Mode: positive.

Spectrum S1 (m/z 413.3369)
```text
57.0706  32.06 C4H9+
69.0704  22.18 C5H9+
71.0860  27.22 C5H11+
81.0702  19.37 C6H9+
95.0858  36.74 C7H11+
109.1012  38.84 C8H13+
119.0858  20.25 C9H11+
121.1010  16.03 C9H13+
136.1120  92.14 C9H14N+
137.0962  15.48 C9H13O+
150.0913  30.15 C9H12NO+
155.1062  18.62 C9H15O2+
164.1067  27.39 C10H14NO+
168.1019  25.34 C9H14NO2+
182.1176  31.10 C10H16NO2+
210.1121  100.00 C11H16NO3+
228.1227  88.43 C11H18NO4+
266.1747  48.02
```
Tentative composition C23H45N2O4+. Eluted at 495 s.

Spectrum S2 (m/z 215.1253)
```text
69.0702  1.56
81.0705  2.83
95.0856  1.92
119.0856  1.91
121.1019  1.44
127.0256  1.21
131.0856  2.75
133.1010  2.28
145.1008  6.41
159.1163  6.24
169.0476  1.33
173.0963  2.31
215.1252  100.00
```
No formula scored well. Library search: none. Eluted at 498 s.

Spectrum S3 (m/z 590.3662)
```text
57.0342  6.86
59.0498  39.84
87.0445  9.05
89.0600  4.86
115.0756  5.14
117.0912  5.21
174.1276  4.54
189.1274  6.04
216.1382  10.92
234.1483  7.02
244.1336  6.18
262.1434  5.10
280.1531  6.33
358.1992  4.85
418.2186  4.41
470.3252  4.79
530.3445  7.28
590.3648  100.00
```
Neutral losses: C2H4O2 to 530.3445. Fragments with one fitting formula: 174.1276 C12H16N+, 117.0912 C6H13O2+, 115.0756 C6H11O2+, 89.0600 C4H9O2+, 87.0445 C4H7O2+, 59.0498 C3H7O+. Tentative formulas, best first: C31H53NNaO8+, score 0.10. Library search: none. Eluted at 498 s.

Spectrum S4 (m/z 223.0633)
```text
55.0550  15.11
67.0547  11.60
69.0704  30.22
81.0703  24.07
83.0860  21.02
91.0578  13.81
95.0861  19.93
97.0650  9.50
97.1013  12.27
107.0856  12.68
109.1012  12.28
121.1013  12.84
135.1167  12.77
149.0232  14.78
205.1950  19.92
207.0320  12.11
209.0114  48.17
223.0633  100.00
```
Fragments with one fitting formula: 107.0856 C8H11+, 97.1013 C7H13+, 97.0650 C6H9O+, 95.0861 C7H11+, 83.0860 C6H11+, 81.0703 C6H9+, 69.0704 C5H9+, 67.0547 C5H7+. No formula scored well. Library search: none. Eluted at 502 s.

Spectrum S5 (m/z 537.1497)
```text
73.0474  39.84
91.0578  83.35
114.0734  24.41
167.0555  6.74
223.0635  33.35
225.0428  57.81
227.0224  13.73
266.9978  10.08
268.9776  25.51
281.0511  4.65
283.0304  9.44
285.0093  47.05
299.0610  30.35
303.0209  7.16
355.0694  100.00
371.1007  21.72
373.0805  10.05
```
Likely siloxane background ion. Eluted at 503 s.

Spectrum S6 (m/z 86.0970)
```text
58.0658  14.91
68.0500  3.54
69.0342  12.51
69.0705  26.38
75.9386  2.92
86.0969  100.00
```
Neutral losses: NH3 to 69.0705, C2H4 to 58.0658. Fragments with one fitting formula: 69.0705 C5H9+, 58.0658 C3H8N+. No formula scored well. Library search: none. Eluted at 505 s.

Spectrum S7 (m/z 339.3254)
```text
55.0549  56.84 C4H7+
57.0706  100.00 C4H9+
67.0548  33.25 C5H7+
69.0704  82.13 C5H9+
71.0861  76.51 C5H11+
81.0703  55.08 C6H9+
83.0859  63.43 C6H11+
85.1016  45.14 C6H13+
93.0702  33.79 C7H9+
95.0859  53.81 C7H11+
97.1015  45.36 C7H13+
107.0857  33.01 C8H11+
109.1013  33.18 C8H13+
121.1012  35.77 C9H13+
135.1168  32.89 C10H15+
149.1324  27.76 C11H17+
303.3041  31.93 C22H39+ loss of 2 H2O
321.3142  23.82 C22H41O+ loss of H2O
```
[M+H-H2O]+ of C22H44O3; a weak lead is 8-hydroxydocosanoic acid, CCCCCCCCCCCCCCC(O)CCCCCCC(=O)O or something close to it. Likely class: Fatty Acyls. Eluted at 506 s.

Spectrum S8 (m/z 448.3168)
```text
55.0549  6.53 C4H7+
57.0705  2.53 C4H9+
69.0704  7.38 C5H9+
70.0657  10.55 C4H8N+
80.0135  4.94 C4H2NO+
83.0859  4.77 C6H11+
84.0812  4.84 C5H10N+
97.1014  2.39 C7H13+
98.0239  6.32 C4H4NO2+
98.0967  5.96 C6H12N+
198.2214  9.77 C13H28N+
210.2213  21.08 C14H28N+
348.2636  2.33 C20H34N3O2+
374.2426  5.77
392.2534  5.77 C21H34N3O4+ loss of C4H8
402.2743  10.94 C23H36N3O3+ loss of C2H6O
420.2848  7.43 C23H38N3O4+ loss of C2H4
448.3161  100.00 C25H42N3O4+ precursor
```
Tentative composition C25H42N3O4+. Eluted at 507 s.

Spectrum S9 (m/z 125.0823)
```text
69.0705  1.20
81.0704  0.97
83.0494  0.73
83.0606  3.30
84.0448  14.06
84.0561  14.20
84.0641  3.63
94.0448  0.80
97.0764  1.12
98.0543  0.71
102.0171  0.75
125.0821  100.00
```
Fragments with one fitting formula: 97.0764 C5H9N2+, 84.0448 C4H6NO+, 83.0606 C4H7N2+, 83.0494 C5H7O+, 81.0704 C6H9+, 69.0705 C5H9+. No formula scored well. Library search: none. Eluted at 509 s.

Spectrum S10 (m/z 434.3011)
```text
55.0550  5.65 C4H7+
69.0705  6.59 C5H9+
70.0657  7.97 C4H8N+
80.0135  4.33 C4H2NO+
83.0859  3.67 C6H11+
84.0812  4.16 C5H10N+
97.1015  2.10 C7H13+
98.0240  4.85 C4H4NO2+
98.0967  5.09 C6H12N+
133.0395  2.18 C7H5N2O+
184.2058  7.65 C12H26N+
196.2059  17.54 C13H26N+
334.2482  2.80 C19H32N3O2+
360.2274  8.00 C20H30N3O3+ loss of C4H10O
378.2379  6.95 C20H32N3O4+ loss of C4H8
388.2587  15.10 C22H34N3O3+ loss of C2H6O
406.2693  9.53 C22H36N3O4+ loss of C2H4
434.3006  100.00 C24H40N3O4+ precursor
```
C24H40N3O4+; most likely C24H39N3O4 as [M+H]+. No structure assigned. Eluted at 510 s.

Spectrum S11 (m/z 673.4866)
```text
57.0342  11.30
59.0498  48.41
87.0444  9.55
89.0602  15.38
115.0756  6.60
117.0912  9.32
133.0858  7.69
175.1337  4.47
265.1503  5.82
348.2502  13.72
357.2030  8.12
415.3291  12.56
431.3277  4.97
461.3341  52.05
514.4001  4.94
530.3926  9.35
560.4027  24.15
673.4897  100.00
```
Fragments with one fitting formula: 133.0858 C6H13O3+, 117.0912 C6H13O2+, 115.0756 C6H11O2+, 89.0602 C4H9O2+, 87.0444 C4H7O2+, 59.0498 C3H7O+, 57.0342 C3H5O+. No formula scored well. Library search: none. Eluted at 511 s.

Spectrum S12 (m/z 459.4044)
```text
55.0550  42.31 C4H7+
57.0706  63.53 C4H9+
67.0549  25.07 C5H7+
69.0705  69.34 C5H9+
71.0861  39.92 C5H11+
79.0547  12.74 C6H7+
81.0704  49.15 C6H9+
83.0861  46.39 C6H11+
85.1016  24.56 C6H13+
93.0704  22.66 C7H9+
95.0858  42.36 C7H11+
97.1016  28.56 C7H13+
107.0858  27.42 C8H11+
109.1013  23.94 C8H13+
121.1014  22.97 C9H13+
135.1167  23.36 C10H15+
349.3456  21.23 C24H45O+
441.3929  100.00 C27H53O4+ loss of H2O
```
Tentatively the lipid MG 24:0;O (C27H54O5, [M+H]+). Eluted at 512 s.

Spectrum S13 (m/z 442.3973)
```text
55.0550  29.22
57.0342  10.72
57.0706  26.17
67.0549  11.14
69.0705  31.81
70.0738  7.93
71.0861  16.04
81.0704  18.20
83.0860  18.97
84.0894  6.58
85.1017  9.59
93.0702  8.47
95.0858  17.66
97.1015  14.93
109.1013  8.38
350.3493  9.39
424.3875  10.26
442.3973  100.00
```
Tentatively the lipid MG 24:1 (C27H52O4, [M+H]+). The selected precursor is its M+1 isotope peak. Eluted at 513 s.

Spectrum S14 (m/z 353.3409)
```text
55.0549  50.15 C4H7+
57.0706  100.00 C4H9+
67.0548  30.44 C5H7+
69.0704  89.84 C5H9+
71.0861  72.02 C5H11+
81.0703  56.05 C6H9+
83.0860  58.84 C6H11+
85.1016  39.36 C6H13+
93.0703  32.52 C7H9+
95.0858  55.86 C7H11+
97.1014  44.51 C7H13+
107.0857  33.15 C8H11+
109.1013  34.45 C8H13+
121.1012  30.86 C9H13+
135.1167  30.22 C10H15+
149.1322  29.61 C11H17+
317.3191  25.98
335.3297  21.67
```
Likely the lipid FA 23:1 (C23H44O2, [M+H]+). Eluted at 518 s.

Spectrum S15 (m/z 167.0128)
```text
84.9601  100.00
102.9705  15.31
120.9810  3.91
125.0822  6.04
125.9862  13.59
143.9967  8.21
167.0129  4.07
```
Likely inorganic or metal-containing ion. Eluted at 519 s.

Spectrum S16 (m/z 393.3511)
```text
55.0549  23.18 C4H7+
67.0548  25.10 C5H7+
69.0704  93.36 C5H9+
81.0704  58.25 C6H9+
83.0860  33.20 C6H11+
93.0702  25.49 C7H9+
95.0858  96.73 C7H11+
105.0702  33.79 C8H9+
107.0857  39.99 C8H11+
109.1014  45.65 C8H13+
119.0856  29.61 C9H11+
121.1011  27.49 C9H13+
133.1009  24.27 C10H13+
149.1323  26.42 C11H17+
159.1167  27.17 C12H15+
203.1796  22.61 C15H23+
375.3032  32.10
393.3510  100.00 C29H45+ precursor
```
Tentative composition C29H45+. Eluted at 520 s.

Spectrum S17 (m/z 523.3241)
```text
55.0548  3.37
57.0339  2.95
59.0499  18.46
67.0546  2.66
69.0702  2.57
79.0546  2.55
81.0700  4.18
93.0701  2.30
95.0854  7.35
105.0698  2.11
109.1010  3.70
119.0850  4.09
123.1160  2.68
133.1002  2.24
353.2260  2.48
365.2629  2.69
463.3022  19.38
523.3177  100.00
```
Neutral losses: C2H4O2 to 463.3022. Fragments with one fitting formula: 109.1010 C8H13+, 105.0698 C8H9+, 95.0854 C7H11+, 93.0701 C7H9+, 81.0700 C6H9+, 79.0546 C6H7+, 69.0702 C5H9+, 67.0546 C5H7+, 59.0499 C3H7O+, 57.0339 C3H5O+, 55.0548 C4H7+. No formula scored well. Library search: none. Eluted at 521 s.

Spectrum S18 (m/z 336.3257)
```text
55.0550  66.99 C4H7+
57.0706  28.34 C4H9+
67.0548  69.43 C5H7+
69.0705  100.00 C5H9+
79.0547  18.81 C6H7+
81.0703  97.75 C6H9+
83.0860  71.39 C6H11+
93.0703  22.28 C7H9+
95.0859  96.48 C7H11+
97.1015  49.17 C7H13+
107.0857  19.17 C8H11+
109.1014  52.64 C8H13+
121.1012  27.95 C9H13+
123.1169  24.77 C9H15+
135.1167  17.81 C10H15+
301.2885  31.08 C22H37+ loss of H2O + NH3
319.2990  99.02 C22H39O+ loss of NH3
336.3258  67.82 C22H42NO+ precursor
```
Tentatively the lipid FA 22:2 amide (C22H41NO, [M+H]+). Eluted at 521 s.

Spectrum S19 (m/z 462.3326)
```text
55.0549  6.98 C4H7+
57.0706  2.79 C4H9+
69.0704  7.20 C5H9+
70.0657  10.52 C4H8N+
80.0135  5.15 C4H2NO+
83.0860  4.31 C6H11+
84.0812  5.21 C5H10N+
97.1015  2.56 C7H13+
98.0239  6.30 C4H4NO2+
98.0967  5.99 C6H12N+
212.2370  9.46 C14H30N+
224.2369  21.18 C15H30N+
362.2795  2.55 C21H36N3O2+
388.2585  6.71 C22H34N3O3+ loss of C4H10O
406.2693  6.17 C22H36N3O4+ loss of C4H8
416.2900  10.16 C24H38N3O3+ loss of C2H6O
434.3005  7.54 C24H40N3O4+ loss of C2H4
462.3320  100.00 C26H44N3O4+ precursor
```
Tentative composition C26H44N3O4+. Eluted at 523 s.

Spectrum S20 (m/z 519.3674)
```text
89.0389  4.75 C7H5+
117.0336  6.64 C8H5O+
135.0440  15.47 C8H7O2+
145.0283  11.39 C9H5O2+
163.0388  100.00 C9H7O3+
```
Tentative composition C31H51O6+. A better scan would help confirm this. Eluted at 524 s.
Ranked candidates for C31H50O6 [M+H]+: 6% COc1cc(C=CC(=O)OCCCCCCCCCCCCCCCCCCCCC(=O)O)ccc1O (in silico); 4% COC(=O)CCCCCCCCCCCCCCCCCCCOC(=O)C=Cc1ccc(O)c(OC)c1 (in silico); 90% not listed

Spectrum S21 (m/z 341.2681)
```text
57.0706  14.17 C4H9+
71.0133  4.57 C3H3O2+
71.0861  14.93 C5H11+
99.0080  100.00 C4H3O3+
117.0183  61.62 C4H5O4+
```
[M+H]+ of C20H36O4, probably Bis(2-ethylhexyl), CCCCC(CC)COC(=O)C=CC(=O)OCC(CC)CCCC. Likely class: Fatty Acyls. Eluted at 525 s.
Ranked candidates for C20H36O4 [M+H]+: 79% Bis(2-ethylhexyl), CCCCC(CC)COC(=O)C=CC(=O)OCC(CC)CCCC; 21% not listed

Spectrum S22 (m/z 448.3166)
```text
55.0549  6.62 C4H7+
57.0705  2.32 C4H9+
69.0704  7.58 C5H9+
70.0657  8.45 C4H8N+
80.0135  5.13 C4H2NO+
83.0859  4.59 C6H11+
84.0811  4.45 C5H10N+
97.1015  2.15 C7H13+
98.0239  4.62 C4H4NO2+
98.0967  5.03 C6H12N+
198.2214  8.26 C13H28N+
210.2213  16.39 C14H28N+
348.2636  2.69 C20H34N3O2+
374.2427  8.64 C21H32N3O3+ loss of C4H10O
392.2534  7.70 C21H34N3O4+ loss of C4H8
402.2742  15.70 C23H36N3O3+ loss of C2H6O
420.2847  10.08 C23H38N3O4+ loss of C2H4
448.3163  100.00 C25H42N3O4+ precursor
```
Tentative composition C25H42N3O4+. Eluted at 527 s.

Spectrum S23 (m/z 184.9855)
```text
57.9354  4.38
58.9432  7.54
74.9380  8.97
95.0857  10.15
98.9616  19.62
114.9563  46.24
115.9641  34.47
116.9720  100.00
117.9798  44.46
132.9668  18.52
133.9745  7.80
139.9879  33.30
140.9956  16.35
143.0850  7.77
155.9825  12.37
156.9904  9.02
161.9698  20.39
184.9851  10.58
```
Likely inorganic or metal-containing ion. Eluted at 528 s.

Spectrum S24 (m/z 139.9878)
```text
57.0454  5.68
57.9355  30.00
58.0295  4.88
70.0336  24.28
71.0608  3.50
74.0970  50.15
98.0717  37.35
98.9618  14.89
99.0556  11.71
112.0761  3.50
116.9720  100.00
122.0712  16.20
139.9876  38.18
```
Likely inorganic or metal-containing ion. A better scan would help confirm this. Eluted at 531 s.

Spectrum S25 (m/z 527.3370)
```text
59.0499  4.20 C3H7O+
91.0546  42.94 C7H7+
104.0623  4.14
105.0702  21.58 C8H9+
133.1011  100.00 C10H13+
147.0803  6.04 C10H11O+
183.0652  5.49 C9H11O4+
527.3305  9.84
```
Tentative composition C32H47O6+. Eluted at 532 s.

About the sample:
MS platform: Q Exactive Plus
Preparation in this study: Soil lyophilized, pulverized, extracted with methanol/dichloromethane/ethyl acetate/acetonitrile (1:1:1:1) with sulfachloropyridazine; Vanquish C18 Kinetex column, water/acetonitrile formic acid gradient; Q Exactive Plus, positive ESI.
Sample metadata: setting: city: Ladera Ranch; extract: methanol/dichloromethane/ethyl acetate/acetonitrile 1:1:1:1; material: backyard soil; method: C18 reverse phase, positive mode, Q Exactive Plus; state: CA
Data set: Universtiy of Oklahoma USA soils 2019
